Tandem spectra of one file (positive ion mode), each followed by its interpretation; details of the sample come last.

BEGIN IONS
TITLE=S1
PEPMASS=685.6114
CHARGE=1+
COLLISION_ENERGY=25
79.0547 2 C6H7+
81.0703 17 C6H9+
83.0859 11 C6H11+
85.1017 2 C6H13+
93.0702 4 C7H9+
95.0858 20 C7H11+
97.1014 9 C7H13+
107.0857 4 C8H11+
109.1013 12 C8H13+
111.1170 5 C8H15+
121.1012 9 C9H13+
123.1168 7 C9H15+
135.1166 7 C10H15+
137.1322 3 C10H17+
147.1165 2 C11H15+
149.1324 4 C11H17+
293.2833 4 C20H37O+
685.6113 100 C45H81O4+ (precursor)
END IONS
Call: Likely formula C45H82O5 ([M+H-H2O]+, ion C45H81O4+). A better scan would help confirm this. It comes off at 1104 s.

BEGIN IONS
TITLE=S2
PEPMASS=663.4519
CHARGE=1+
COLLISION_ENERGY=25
81.0703 22 C6H9+
83.0859 21 C6H11+
85.1015 23 C6H13+
95.0858 33 C7H11+
97.1014 19 C7H13+
99.1168 3
109.1013 24 C8H13+
111.1169 9 C8H15+
123.1168 13 C9H15+
125.1322 4 C9H17+
137.1324 7 C10H17+
151.1476 4
239.2366 11 C16H31O+
439.2026 17 C26H32O4P+
495.2649 100 C30H40O4P+
551.3274 74 C34H48O4P+
607.3901 47 C38H56O4P+
663.4597 9 C42H64O4P+ (precursor)
END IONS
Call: Tentatively Tris(2,4-di-tert-butylphenyl)phosphate, CC(C)(C)c1ccc(OP(=O)(Oc2ccc(C(C)(C)C)cc2C(C)(C)C)Oc2ccc(C(C)(C)C)cc2C(C)(C)C)c(C(C)(C)C)c1 or a related isomer (C42H63O4P, [M+H]+). The spectrum may be mixed. It comes off at 1104 s.
Candidates for C42H63O4P [M+H]+, with the chance of each: Tris(2,4-di-tert-butylphenyl)phosphate, CC(C)(C)c1ccc(OP(=O)(Oc2ccc(C(C)(C)C)cc2C(C)(C)C)Oc2ccc(C(C)(C)C)cc2C(C)(C)C)c(C(C)(C)C)c1 46% | tris(3,5-ditert-butylphenyl) phosphate, CC(C)(C)c1cc(OP(=O)(Oc2cc(C(C)(C)C)cc(C(C)(C)C)c2)Oc2cc(C(C)(C)C)cc(C(C)(C)C)c2)cc(C(C)(C)C)c1 4% | not listed 50%

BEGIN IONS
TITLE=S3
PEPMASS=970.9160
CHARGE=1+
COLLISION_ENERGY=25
81.0703 13 C6H9+
83.0859 27 C6H11+
85.1016 38 C6H13+
95.0858 18 C7H11+
97.1015 28 C7H13+
109.1012 12 C8H13+
111.1171 17 C8H15+
121.1007 9 C9H13+
123.1168 8 C9H15+
135.1169 7 C10H15+
589.5544 14 C39H73O3+
617.5854 100 C41H77O3+
643.6001 17
645.6176 11 C43H81O3+
671.6308 29
685.6117 16 C45H81O4+
697.6478 11 C47H85O3+
711.6251 17
END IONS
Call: Ion formula probably C63H120NO5+. It comes off at 1105 s.

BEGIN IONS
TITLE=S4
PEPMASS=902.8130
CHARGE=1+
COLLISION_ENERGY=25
81.0703 7 C6H9+
83.0859 9 C6H11+
85.1015 16 C6H13+
95.0858 9 C7H11+
97.1014 9 C7H13+
109.1013 6 C8H13+
111.1171 5 C8H15+
121.1011 4 C9H13+
135.1166 4
265.2520 9 C18H33O+
268.2987 5
339.2901 3
575.5013 4
603.5334 100 C39H71O4+
618.6545 16 C42H84NO+
620.6047 8
631.5636 4
646.6187 6
END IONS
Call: Ion formula probably C57H108NO6+. The spectrum may be mixed. It comes off at 1106 s.

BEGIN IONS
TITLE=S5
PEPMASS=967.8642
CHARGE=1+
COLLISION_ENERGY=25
81.0704 1 C6H9+
83.0859 1 C6H11+
95.0858 1 C7H11+
97.1015 1 C7H13+
109.1013 1 C8H13+
551.5028 1
573.4838 2
577.5164 1 C35H70NaO4+
579.5326 1 C35H72NaO4+
599.5001 2 C37H68NaO4+
601.5156 1 C37H70NaO4+
661.6121 1
663.6257 1 C41H84NaO4+
683.5935 2 C43H80NaO4+
685.6093 2 C43H82NaO4+
689.6427 3
711.6243 5
967.8630 100 C61H116NaO6+ (precursor)
END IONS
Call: Composition C61H116NaO6+; not identified further. It comes off at 1107 s.

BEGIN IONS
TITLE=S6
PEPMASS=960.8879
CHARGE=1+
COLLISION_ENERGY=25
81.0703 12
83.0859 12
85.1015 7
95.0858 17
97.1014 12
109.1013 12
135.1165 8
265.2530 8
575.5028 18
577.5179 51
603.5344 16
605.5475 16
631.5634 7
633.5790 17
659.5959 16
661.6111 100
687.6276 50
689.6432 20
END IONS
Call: By mass alone: 135.1165 C10H15+, 109.1013 C8H13+, 97.1014 C7H13+, 95.0858 C7H11+, 85.1015 C6H13+, 83.0859 C6H11+, 81.0703 C6H9+. Formula: undetermined. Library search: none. It comes off at 1108 s.

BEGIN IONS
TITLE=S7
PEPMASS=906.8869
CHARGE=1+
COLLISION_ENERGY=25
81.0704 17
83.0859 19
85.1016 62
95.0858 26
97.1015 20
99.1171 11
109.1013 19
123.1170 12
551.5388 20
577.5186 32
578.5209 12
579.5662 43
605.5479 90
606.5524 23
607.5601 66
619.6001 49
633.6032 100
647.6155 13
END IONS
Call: By mass alone: 123.1170 C9H15+, 109.1013 C8H13+, 99.1171 C7H15+, 97.1015 C7H13+, 95.0858 C7H11+, 85.1016 C6H13+, 83.0859 C6H11+, 81.0704 C6H9+. Formula: undetermined. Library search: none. It comes off at 1108 s.

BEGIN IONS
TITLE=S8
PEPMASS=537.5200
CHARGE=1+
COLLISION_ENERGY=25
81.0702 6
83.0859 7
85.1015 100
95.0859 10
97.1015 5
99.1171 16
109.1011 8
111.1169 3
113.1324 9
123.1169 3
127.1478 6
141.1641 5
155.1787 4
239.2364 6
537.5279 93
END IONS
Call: By mass alone: 127.1478 C9H19+, 113.1324 C8H17+, 109.1011 C8H13+, 99.1171 C7H15+, 97.1015 C7H13+, 95.0859 C7H11+, 85.1015 C6H13+, 83.0859 C6H11+, 81.0702 C6H9+. Formula: undetermined. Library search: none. It comes off at 1109 s.

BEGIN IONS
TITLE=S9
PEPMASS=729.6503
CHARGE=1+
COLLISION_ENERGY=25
83.0861 2 C6H11+
95.0855 3 C7H11+
97.1012 2 C7H13+
109.1014 3 C8H13+
111.1166 1 C8H15+
121.1008 1 C9H13+
123.1165 2 C9H15+
135.1166 2 C10H15+
147.1162 1 C11H15+
149.1323 1 C11H17+
161.1324 2 C12H17+
184.0723 1
361.3069 28 C22H42NaO2+
369.3512 4 C27H45+
729.6519 100 C49H86NaO2+ (precursor)
END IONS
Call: A weak lead: CE 22:1, C49H86O2, [M+Na]+. It comes off at 1109 s.

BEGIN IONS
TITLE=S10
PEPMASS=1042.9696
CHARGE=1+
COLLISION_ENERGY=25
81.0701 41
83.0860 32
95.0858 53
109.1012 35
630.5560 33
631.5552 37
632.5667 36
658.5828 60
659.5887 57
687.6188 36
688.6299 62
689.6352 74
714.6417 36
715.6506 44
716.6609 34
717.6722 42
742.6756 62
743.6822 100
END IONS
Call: Composition C67H128NO6+; not identified further. It comes off at 1109 s.

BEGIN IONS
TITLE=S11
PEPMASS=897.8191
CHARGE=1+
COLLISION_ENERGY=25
85.1017 1 C6H13+
95.0859 1 C7H11+
135.1168 1 C10H15+
565.5543 1 C37H73O3+
619.6006 1 C39H80NaO3+
623.5771 1
624.5793 2
897.8221 100 C57H110NaO5+ (precursor)
END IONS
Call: Ion formula probably C57H110NaO5+. Another ion of the same compound would help confirm this. It comes off at 1110 s.

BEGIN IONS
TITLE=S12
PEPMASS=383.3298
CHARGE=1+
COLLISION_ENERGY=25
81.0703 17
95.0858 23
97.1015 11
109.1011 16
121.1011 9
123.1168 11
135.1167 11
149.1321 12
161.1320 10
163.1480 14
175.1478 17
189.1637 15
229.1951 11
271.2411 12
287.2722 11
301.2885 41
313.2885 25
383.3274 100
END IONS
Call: Tentative formulas, best first: C27H43O+ (86% of fragment height). If C27H43O+: fragments: 313.2885 C23H37+, 301.2885 C22H37+, 229.1951 C17H25+, 189.1637 C14H21+, 175.1478 C13H19+, 163.1480 C12H19+, 161.1320 C12H17+, 149.1321 C11H17+, 135.1167 C10H15+, 123.1168 C9H15+, 121.1011 C9H13+, 109.1011 C8H13+, 97.1015 C7H13+, 95.0858 C7H11+, 81.0703 C6H9+. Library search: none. The spectrum may be mixed. It comes off at 1110 s.

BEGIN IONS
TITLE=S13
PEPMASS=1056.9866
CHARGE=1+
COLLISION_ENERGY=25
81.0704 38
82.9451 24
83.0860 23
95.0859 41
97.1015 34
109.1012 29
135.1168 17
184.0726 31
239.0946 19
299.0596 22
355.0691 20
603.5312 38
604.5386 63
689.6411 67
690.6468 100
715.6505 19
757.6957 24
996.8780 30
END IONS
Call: By mass alone: 135.1168 C10H15+, 109.1012 C8H13+, 97.1015 C7H13+, 95.0859 C7H11+, 83.0860 C6H11+, 81.0704 C6H9+. Formula: undetermined. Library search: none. It comes off at 1111 s.

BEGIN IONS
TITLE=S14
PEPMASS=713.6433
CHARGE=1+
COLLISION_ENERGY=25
79.0546 2 C6H7+
81.0703 16 C6H9+
83.0859 10 C6H11+
85.1015 2 C6H13+
93.0701 4 C7H9+
95.0858 19 C7H11+
97.1014 9 C7H13+
107.0857 3 C8H11+
109.1013 12 C8H13+
111.1169 4 C8H15+
121.1011 7 C9H13+
123.1167 6 C9H15+
135.1167 7 C10H15+
137.1320 3 C10H17+
149.1320 4 C11H17+
265.2518 4 C18H33O+
375.3626 3 C26H47O+
713.6422 100 C47H85O4+ (precursor)
END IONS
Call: Ion formula probably C47H85O4+. It comes off at 1111 s.

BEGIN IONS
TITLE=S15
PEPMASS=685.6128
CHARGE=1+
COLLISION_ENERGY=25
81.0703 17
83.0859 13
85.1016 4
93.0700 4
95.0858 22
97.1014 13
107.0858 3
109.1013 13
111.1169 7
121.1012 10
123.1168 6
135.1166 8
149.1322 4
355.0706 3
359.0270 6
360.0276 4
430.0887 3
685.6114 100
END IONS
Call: By mass alone: 149.1322 C11H17+, 135.1166 C10H15+, 123.1168 C9H15+, 121.1012 C9H13+, 111.1169 C8H15+, 109.1013 C8H13+, 107.0858 C8H11+, 97.1014 C7H13+, 95.0858 C7H11+, 93.0700 C7H9+, 85.1016 C6H13+, 83.0859 C6H11+, 81.0703 C6H9+. Formula: undetermined. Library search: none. It comes off at 1111 s.

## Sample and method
Organism: Homo sapiens
Acquired on: ABI Sciex 6600 TripleTOF
Study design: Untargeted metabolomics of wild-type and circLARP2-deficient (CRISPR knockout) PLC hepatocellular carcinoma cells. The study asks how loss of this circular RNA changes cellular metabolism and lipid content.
Material: Cultured cells
Strain: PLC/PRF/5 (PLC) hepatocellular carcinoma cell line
Genotype: circLARP2 knockout
This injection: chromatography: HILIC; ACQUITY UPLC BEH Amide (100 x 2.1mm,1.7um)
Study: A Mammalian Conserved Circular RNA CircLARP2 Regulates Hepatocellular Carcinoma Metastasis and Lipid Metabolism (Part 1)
